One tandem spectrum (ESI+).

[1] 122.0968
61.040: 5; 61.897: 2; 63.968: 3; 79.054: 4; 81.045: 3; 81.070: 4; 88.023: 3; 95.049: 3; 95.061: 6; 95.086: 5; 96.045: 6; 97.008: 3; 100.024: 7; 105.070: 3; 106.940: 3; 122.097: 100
Ion formula probably C8H12N+. tR 10.8 min.

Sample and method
Organism: Rattus norvegicus
Acquired on: Q Exactive
Sample: sex: female
Title: Nicotine Feeding Response Metabolomics
Tags: nicotine, untargetted metabolomics
